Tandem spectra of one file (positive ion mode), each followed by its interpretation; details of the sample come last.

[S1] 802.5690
93.0698	7 "C7H9+"
95.0854	12 "C7H11+"
97.0646	8 "C6H9O+"
97.1010	5 "C7H13+"
107.0854	5 "C8H11+"
109.1009	7 "C8H13+"
120.9658	81
121.1009	9 "C9H13+"
135.1165	9 "C10H15+"
145.9974	16 "C2H6NNaO3P+"
164.0079	100 "C2H8NNaO4P+"
176.9919	9 "C3H7NaO5P+"
184.0729	32
307.2989	40 "C21H39O+"
414.2732	11 "C20H42NNaO4P+"
445.2674	11 "C21H43NaO6P+"
491.2523	47 "C25H41NaO6P+"
639.5689	14
661.5514	59 "C43H74NaO3+"
679.5618	10
759.5275	70 "C43H77NaO7P+ (C2H5N lost)"
802.5698	5 "C45H82NNaO7P+ (precursor)"
Call: Best ion formula, uncertain: C45H82NNaO7P+. Class: Glycerophospholipids. (p = 0.88). Retention time: 59.7 min.

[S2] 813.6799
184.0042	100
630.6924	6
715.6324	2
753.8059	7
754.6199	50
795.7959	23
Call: Best ion formula, uncertain: C47H94N2O6P+. A better scan would help confirm this. Retention time: 59.9 min.

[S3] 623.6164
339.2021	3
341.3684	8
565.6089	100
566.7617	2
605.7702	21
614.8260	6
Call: Likely inorganic or metal-containing ion. A better scan would help confirm this. (p = 0.78). Retention time: 60.0 min.

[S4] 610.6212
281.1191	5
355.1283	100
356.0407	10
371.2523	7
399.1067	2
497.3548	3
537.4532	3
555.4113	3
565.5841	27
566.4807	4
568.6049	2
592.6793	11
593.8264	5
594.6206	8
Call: Likely siloxane background ion. A better scan would help confirm this. (p = 0.93). Retention time: 60.0 min.

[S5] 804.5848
91.0541	9 "C7H7+"
93.0697	11 "C7H9+"
95.0854	8 "C7H11+"
105.0696	9 "C8H9+"
107.0853	8 "C8H11+"
109.1010	5 "C8H13+"
119.0853	9 "C9H11+"
120.9658	25
121.1009	8 "C9H13+"
131.0852	8 "C10H11+"
133.1008	9 "C10H13+"
145.1009	6 "C11H13+"
164.0078	32
184.0728	11 "C5H15NO4P+"
308.3023	6
322.3460	21 "C22H44N+"
385.2728	100 "C25H37O3+"
420.3225	28 "C22H47NO4P+"
492.2560	7
493.2576	5
663.5580	20
761.5347	27 "C44H76NO7P+•"
Call: Best ion formula, uncertain: C47H83NO7P+. Class: Glycerophospholipids. (p = 0.89). Retention time: 59.8 min.

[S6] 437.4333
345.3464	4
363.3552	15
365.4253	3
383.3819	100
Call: Best ion formula, uncertain: C29H57O2+. Another ion of the same compound would help confirm this. Some main peaks are unassigned, so the spectrum may be mixed. Retention time: 59.4 min.

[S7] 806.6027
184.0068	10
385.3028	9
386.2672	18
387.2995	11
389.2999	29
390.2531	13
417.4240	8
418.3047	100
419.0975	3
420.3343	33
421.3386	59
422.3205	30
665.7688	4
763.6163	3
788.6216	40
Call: Best ion formula, uncertain: C47H85NO7P+. A better scan would help confirm this. Retention time: 59.8 min.

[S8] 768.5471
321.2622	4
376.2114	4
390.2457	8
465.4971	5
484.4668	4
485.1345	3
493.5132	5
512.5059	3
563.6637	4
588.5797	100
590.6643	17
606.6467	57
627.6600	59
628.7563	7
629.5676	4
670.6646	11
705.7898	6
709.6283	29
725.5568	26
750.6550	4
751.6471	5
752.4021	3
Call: Composition C41H80NNaO8P+; not identified further. A better scan would help confirm this. Some main peaks are unassigned, so the spectrum may be mixed. Retention time: 59.4 min.

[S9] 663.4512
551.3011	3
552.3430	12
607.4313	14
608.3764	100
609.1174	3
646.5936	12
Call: Composition C42H64O4P+; not identified further. A better scan would help confirm this. Some main peaks are unassigned, so the spectrum may be mixed. Retention time: 59.3 min.

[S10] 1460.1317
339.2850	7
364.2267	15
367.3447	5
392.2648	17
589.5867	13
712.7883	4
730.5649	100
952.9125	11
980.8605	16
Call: Best ion formula, uncertain: C82H161N2O14P2+. Another ion of the same compound would help confirm this. Some main peaks are unassigned, so the spectrum may be mixed. Retention time: 59.9 min.

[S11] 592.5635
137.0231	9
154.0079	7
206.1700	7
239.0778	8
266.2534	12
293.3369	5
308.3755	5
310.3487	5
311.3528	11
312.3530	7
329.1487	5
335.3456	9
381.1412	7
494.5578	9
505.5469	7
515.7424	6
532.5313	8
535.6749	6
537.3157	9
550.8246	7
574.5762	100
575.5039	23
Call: Composition C38H74NO3+; not identified further. A better scan would help confirm this. Retention time: 59.2 min.

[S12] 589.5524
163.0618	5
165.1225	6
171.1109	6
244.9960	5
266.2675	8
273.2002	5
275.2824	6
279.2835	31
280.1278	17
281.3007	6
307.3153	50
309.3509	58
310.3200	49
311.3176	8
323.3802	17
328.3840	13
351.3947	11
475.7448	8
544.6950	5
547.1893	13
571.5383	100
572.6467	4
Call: Composition C39H73O3+; not identified further. A better scan would help confirm this. Retention time: 59.9 min.

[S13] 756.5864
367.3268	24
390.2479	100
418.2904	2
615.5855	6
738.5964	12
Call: Composition C43H83NO7P+; not identified further. A better scan would help confirm this. Retention time: 59.9 min.

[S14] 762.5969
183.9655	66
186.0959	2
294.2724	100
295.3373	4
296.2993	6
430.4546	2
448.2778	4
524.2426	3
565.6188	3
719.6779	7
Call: Best ion formula, uncertain: C42H85NO8P+. Retention time: 59.7 min.

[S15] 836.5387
184.0720	2
651.5672	100 "C44H75O3+"
738.5837	5
777.5883	3
818.4965	2
Call: Best ion formula, uncertain: C46H79NO10P+. (p = 0.55). Retention time: 59.7 min.

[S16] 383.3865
95.0854	15 "C7H11+"
97.1010	20 "C7H13+"
103.0752	34 "C5H11O2+"
109.1010	12 "C8H13+"
111.0803	8 "C7H11O+"
117.0908	15 "C6H13O2+"
121.1009	14 "C9H13+"
125.0958	14 "C8H13O+"
131.1063	10 "C7H15O2+"
135.1165	17 "C10H15+"
139.1113	14 "C9H15O+"
149.1322	16 "C11H17+"
153.1272	11 "C10H17O+"
163.1477	10 "C12H19+"
167.1427	9 "C11H19O+"
187.1687	8 "C11H23O2+"
201.1843	8 "C12H25O2+"
215.1997	8 "C13H27O2+"
229.2157	8 "C14H29O2+"
257.2472	8 "C16H33O2+"
327.0774	100
383.3872	48 "C25H51O2+ (precursor)"
Call: C25H51O2+; most likely C25H50O2 as [M+H]+. No structure assigned. Class: Fatty Acyls. (p = 0.87). Retention time: 59.4 min.
Chance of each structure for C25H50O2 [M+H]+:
- Methyl tetracosanoate, CCCCCCCCCCCCCCCCCCCCCCCC(=O)OC: 0.38
- not listed: 0.62

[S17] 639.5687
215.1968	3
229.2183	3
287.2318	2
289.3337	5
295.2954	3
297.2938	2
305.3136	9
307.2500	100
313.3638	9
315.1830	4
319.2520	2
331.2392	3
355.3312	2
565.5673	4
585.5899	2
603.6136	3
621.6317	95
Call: Best ion formula, uncertain: C43H75O3+. A better scan would help confirm this. Some main peaks are unassigned, so the spectrum may be mixed. Retention time: 59.6 min.

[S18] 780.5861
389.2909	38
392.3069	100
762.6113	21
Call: Probably PE 40:3, C45H84NO8P, as [M+H-H2O]+. (p = 0.81). Retention time: 59.7 min.

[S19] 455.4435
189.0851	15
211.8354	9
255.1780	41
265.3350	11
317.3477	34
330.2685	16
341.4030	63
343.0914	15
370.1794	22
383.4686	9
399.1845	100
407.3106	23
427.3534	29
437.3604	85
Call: Best ion formula, uncertain: C29H59O3+. A better scan would help confirm this. Some main peaks are unassigned, so the spectrum may be mixed. Retention time: 59.4 min.

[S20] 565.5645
281.2947	28 "C18H37N2+"
282.2786	95 "C18H36NO+"
299.3051	47 "C18H39N2O+"
309.3259	28 "C20H41N2+"
310.3098	100 "C20H40NO+"
327.3363	44 "C20H43N2O+"
565.5646	4 "C36H73N2O2+ (precursor)"
Call: [M+H]+ of C36H72N2O2; probably N-[2-(hexadecanoylamino)ethyl]octadecanamide, CCCCCCCCCCCCCCCCCC(=O)NCCNC(=O)CCCCCCCCCCCCCCC or a near isomer. Class: Fatty Acyls. (p = 0.73). Retention time: 59.9 min.
Chance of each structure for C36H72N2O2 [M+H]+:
- N-[2-(hexadecanoylamino)ethyl]octadecanamide, CCCCCCCCCCCCCCCCCC(=O)NCCNC(=O)CCCCCCCCCCCCCCC: 0.73
- not listed: 0.27

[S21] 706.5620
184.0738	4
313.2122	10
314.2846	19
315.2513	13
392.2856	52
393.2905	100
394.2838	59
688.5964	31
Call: Best ion formula, uncertain: C39H79NO7P+. The selected precursor is its M+2 isotope peak. Retention time: 59.6 min.

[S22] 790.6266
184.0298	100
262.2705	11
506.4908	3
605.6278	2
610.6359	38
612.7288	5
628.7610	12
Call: Best ion formula, uncertain: C44H89NO8P+. Class: Glycerophospholipids. (p = 0.86). Retention time: 59.7 min.

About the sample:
Source: Mus musculus
Mass spectrometer: LTQ Orbitrap Velos
Treatment: mock (PBS)
Material: brain cortex
Method: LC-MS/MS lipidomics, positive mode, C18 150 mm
Time: 4 days
Strain: C57BL/6J
Extract: MPLEx chloroform/methanol, lipid phase
Title: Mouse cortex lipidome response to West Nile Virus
